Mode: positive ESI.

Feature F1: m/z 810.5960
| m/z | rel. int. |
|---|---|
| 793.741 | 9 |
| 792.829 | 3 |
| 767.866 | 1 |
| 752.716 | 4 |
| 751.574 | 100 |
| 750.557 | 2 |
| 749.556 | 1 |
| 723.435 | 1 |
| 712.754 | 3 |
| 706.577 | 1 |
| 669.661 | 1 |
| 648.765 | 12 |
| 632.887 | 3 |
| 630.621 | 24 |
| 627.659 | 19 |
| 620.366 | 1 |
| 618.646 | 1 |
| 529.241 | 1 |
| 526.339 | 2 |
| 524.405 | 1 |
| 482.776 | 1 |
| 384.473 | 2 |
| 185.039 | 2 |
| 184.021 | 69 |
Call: Tentative composition C46H85NO8P+. Retention 4635 s.

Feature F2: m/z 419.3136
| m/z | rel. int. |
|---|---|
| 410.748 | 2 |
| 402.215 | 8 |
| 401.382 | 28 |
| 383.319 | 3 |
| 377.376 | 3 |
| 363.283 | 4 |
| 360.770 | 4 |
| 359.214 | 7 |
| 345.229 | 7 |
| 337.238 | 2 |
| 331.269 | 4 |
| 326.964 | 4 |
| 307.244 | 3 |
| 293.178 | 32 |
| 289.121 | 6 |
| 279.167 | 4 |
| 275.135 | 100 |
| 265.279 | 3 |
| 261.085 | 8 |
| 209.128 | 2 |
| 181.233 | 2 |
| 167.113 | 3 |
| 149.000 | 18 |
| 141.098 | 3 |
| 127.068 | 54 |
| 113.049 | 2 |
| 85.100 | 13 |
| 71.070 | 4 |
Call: Ion formula C26H43O4+; adduct and structure open. A better scan would help confirm this. Much of the strong signal is not assigned to this ion. Retention 4638 s.

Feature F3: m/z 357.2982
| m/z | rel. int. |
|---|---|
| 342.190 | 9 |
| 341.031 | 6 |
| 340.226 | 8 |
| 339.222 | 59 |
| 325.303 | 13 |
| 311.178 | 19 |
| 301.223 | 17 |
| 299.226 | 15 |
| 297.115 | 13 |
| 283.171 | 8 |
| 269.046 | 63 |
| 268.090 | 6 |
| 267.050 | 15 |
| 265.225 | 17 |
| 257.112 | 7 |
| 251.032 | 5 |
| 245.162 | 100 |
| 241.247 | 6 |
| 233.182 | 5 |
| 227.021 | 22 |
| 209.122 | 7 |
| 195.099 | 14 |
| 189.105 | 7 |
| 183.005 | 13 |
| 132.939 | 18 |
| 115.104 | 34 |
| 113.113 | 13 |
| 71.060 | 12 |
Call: Tentative composition C21H41O4+. A better scan would help confirm this. Much of the strong signal is not assigned to this ion. Retention 4639 s.

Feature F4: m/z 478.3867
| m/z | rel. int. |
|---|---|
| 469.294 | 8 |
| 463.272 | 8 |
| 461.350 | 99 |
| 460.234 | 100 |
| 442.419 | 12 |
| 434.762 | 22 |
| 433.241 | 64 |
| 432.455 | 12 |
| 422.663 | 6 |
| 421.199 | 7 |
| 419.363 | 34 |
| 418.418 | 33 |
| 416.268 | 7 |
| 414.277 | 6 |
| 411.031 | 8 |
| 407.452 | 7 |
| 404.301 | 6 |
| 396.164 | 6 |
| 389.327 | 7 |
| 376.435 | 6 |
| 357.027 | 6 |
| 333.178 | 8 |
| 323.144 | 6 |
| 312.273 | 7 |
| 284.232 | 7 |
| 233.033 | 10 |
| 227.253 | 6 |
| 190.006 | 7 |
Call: Tentative composition C29H52NO4+. Retention 4645 s.

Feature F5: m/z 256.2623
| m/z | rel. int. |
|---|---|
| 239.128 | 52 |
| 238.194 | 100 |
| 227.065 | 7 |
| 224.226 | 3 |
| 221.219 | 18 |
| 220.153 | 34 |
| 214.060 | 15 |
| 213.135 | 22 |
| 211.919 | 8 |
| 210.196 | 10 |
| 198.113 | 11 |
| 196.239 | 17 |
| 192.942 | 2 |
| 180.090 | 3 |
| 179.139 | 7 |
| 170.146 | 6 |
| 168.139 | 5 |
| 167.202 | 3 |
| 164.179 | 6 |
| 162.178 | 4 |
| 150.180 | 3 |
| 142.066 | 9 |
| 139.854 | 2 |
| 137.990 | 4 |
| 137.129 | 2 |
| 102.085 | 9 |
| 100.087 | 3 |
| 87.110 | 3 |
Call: Tentative composition C16H34NO+. Much of the strong signal is not assigned to this ion. Retention 4646 s.

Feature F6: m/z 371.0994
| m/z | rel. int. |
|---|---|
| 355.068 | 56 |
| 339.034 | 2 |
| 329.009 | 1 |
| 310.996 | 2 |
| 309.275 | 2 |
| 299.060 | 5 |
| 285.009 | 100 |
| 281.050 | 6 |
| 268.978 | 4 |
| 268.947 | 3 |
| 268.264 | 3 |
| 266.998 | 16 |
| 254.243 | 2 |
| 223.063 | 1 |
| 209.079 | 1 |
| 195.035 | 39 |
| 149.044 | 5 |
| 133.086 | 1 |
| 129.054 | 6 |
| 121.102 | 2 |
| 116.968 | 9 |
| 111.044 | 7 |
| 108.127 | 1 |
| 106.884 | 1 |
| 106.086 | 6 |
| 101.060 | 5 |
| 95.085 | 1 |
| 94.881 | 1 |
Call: Likely siloxane background ion. Estimated probability 0.95. Retention 4646 s.

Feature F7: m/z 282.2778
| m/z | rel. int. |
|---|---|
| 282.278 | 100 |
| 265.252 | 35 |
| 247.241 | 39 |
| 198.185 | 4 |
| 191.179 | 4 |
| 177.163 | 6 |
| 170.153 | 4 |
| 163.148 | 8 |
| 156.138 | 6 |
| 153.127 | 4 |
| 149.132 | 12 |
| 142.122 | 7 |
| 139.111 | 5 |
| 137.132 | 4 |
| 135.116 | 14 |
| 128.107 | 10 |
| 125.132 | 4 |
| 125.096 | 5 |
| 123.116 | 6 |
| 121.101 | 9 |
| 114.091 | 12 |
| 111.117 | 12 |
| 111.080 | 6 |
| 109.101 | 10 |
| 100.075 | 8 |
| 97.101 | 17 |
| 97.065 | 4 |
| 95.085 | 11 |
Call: A weak lead: FA 18:1 amide, C18H35NO, [M+H]+. Estimated probability 0.53. Retention 4649 s.
Assigned peaks: 95.085 C7H11+; 97.065 C6H9O+; 97.101 C7H13+; 100.075 C5H10NO+; 109.101 C8H13+; 111.080 C7H11O+; 111.117 C8H15+; 114.091 C6H12NO+; 121.101 C9H13+; 123.116 C9H15+; 125.096 C8H13O+; 125.132 C9H17+; 128.107 C7H14NO+; 135.116 C10H15+; 137.132 C10H17+; 139.111 C9H15O+; 142.122 C8H16NO+; 149.132 C11H17+; 153.127 C10H17O+; 156.138 C9H18NO+; 170.153 C10H20NO+; 198.185 C12H24NO+ (C6H12 lost); 247.241 C18H31+ (H2O + NH3 lost); 265.252 C18H33O+ (NH3 lost); 282.278 C18H36NO+ precursor

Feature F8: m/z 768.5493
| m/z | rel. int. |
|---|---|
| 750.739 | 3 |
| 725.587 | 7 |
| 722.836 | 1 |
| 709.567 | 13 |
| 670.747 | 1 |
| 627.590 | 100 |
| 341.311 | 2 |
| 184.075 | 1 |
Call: Tentative composition C43H79NO8P+. A better scan would help confirm this. Retention 4653 s.

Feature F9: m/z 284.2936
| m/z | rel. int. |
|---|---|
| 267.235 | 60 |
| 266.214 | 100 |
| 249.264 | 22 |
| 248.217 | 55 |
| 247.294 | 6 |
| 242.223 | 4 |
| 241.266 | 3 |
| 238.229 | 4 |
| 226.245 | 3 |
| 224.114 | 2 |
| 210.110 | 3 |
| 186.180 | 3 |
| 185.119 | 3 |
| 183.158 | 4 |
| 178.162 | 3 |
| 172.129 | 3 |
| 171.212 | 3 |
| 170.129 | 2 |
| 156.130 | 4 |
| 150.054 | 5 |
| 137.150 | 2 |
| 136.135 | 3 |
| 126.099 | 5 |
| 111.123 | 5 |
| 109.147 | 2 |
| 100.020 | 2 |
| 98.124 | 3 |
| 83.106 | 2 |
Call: Tentative composition C18H38NO+. Much of the strong signal is not assigned to this ion. Retention 4657 s.

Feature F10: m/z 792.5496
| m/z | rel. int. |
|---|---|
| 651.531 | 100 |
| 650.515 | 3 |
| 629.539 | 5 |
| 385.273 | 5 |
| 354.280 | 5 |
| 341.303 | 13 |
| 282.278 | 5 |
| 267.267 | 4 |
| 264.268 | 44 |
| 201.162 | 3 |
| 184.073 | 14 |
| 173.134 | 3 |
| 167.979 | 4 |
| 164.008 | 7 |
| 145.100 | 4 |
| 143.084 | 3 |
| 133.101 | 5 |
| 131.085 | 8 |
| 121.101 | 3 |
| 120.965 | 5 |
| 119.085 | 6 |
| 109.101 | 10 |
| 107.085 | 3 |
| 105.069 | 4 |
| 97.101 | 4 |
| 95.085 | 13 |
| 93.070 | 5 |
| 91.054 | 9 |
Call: Ion formula C45H79NO8P+; adduct and structure open. Retention 4657 s.

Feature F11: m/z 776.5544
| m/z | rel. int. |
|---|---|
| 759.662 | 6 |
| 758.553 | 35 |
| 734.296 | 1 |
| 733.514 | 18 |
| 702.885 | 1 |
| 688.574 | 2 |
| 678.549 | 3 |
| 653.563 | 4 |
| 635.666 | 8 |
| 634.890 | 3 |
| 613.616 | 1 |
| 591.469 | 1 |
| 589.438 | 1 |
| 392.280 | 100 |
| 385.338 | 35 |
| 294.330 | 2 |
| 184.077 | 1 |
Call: A weak lead: PE 40:5, C45H80NO8P, [M+H-H2O]+. A better scan would help confirm this. Estimated probability 0.69. Retention 4666 s.
Assigned peaks: 392.280 C23H38NO4+; 733.514 C43H74O7P+ (C2H5N lost)

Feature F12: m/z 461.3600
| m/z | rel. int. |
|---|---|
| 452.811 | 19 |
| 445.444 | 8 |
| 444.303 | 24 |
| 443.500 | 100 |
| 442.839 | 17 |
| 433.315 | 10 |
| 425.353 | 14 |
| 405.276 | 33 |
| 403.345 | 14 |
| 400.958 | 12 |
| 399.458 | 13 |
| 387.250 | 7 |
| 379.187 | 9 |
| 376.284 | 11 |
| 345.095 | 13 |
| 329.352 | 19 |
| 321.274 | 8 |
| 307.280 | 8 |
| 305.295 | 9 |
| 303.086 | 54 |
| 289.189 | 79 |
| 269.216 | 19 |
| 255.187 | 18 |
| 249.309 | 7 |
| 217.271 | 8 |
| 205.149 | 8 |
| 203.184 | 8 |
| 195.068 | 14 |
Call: Tentative composition C29H49O4+. A better scan would help confirm this. Much of the strong signal is not assigned to this ion. Retention 4669 s.

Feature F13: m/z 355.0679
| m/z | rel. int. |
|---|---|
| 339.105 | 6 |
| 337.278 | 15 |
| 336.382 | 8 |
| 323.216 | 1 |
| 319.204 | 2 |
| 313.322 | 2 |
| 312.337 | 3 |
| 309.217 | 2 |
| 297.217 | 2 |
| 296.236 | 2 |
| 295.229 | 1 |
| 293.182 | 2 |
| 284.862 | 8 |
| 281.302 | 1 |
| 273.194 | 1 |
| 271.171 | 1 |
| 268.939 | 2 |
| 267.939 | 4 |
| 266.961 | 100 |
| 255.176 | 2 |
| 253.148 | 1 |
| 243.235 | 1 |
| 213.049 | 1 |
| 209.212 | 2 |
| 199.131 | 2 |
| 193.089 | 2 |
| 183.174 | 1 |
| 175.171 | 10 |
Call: Likely siloxane background ion. A better scan would help confirm this. Estimated probability 0.93. Retention 4670 s.

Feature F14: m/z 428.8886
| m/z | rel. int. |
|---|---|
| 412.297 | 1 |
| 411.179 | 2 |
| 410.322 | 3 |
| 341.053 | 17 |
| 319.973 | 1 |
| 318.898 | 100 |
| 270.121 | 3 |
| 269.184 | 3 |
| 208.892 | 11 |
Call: Likely inorganic or metal-containing ion. Estimated probability 0.80. Retention 4671 s.

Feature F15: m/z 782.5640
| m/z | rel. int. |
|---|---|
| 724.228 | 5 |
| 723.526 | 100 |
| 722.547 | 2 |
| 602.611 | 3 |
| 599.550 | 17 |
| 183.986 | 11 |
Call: Tentative composition C42H82NNaO8P+. Estimated probability 0.62. Retention 4674 s.
Assigned peaks: 599.550 C37H76O3P+; 723.526 C40H77NaO7P+ (C2H5NO lost)

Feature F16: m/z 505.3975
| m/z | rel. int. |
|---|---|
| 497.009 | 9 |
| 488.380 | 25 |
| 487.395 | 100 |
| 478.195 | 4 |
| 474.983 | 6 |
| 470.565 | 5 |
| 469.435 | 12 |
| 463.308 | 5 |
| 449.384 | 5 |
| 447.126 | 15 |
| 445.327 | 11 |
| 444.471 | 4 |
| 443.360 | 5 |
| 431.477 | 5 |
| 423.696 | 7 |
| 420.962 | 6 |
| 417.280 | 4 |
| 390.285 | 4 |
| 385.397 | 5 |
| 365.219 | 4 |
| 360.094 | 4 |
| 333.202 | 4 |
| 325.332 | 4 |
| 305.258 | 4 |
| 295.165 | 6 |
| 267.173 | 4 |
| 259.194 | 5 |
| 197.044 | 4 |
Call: Tentative composition C30H53N2O4+. Much of the strong signal is not assigned to this ion. Retention 4676 s.

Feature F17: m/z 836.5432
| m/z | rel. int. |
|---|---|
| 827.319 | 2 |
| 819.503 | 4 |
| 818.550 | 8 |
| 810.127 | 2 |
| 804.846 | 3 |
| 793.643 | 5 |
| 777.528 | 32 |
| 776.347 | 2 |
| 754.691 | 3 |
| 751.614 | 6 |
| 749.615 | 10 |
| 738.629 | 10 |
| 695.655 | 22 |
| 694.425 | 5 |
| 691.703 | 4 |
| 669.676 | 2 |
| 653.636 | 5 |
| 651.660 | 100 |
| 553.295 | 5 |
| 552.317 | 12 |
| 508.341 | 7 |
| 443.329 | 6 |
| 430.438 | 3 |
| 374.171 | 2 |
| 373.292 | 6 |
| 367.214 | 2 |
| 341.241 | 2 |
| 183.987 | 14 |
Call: Tentative composition C46H79NO10P+. A better scan would help confirm this. Retention 4679 s.

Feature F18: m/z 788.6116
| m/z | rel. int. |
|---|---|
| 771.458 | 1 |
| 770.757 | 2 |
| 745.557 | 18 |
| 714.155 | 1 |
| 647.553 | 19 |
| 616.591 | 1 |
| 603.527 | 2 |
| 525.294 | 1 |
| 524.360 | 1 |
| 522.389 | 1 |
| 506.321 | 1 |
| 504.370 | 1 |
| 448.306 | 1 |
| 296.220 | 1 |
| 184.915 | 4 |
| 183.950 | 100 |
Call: Tentative composition C44H87NO8P+. Retention 4684 s.

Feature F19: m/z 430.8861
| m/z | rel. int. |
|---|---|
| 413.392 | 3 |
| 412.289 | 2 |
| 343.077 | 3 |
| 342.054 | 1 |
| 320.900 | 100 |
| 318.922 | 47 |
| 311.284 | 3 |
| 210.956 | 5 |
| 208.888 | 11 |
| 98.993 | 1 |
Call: Likely inorganic or metal-containing ion. A better scan would help confirm this. Estimated probability 0.78. Retention 4685 s.

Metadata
Organism: Mus musculus
Mass spectrometer: LTQ Orbitrap Velos
Preparation in this study: MPLEx chloroform/methanol extraction of homogenized cortex, lipid phase analysed by reversed-phase LC-MS/MS (C18 HSS T3 150 mm column), positive mode, LTQ Orbitrap Velos.
Sample metadata: time: 2 days; strain: C57BL/6J; method: LC-MS/MS lipidomics, positive mode, C18 150 mm; material: brain cortex; extract: MPLEx chloroform/methanol, lipid phase; treatment: mock (PBS)
Dataset: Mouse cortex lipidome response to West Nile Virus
Tags: omics, lipidomics, WNV
Accession: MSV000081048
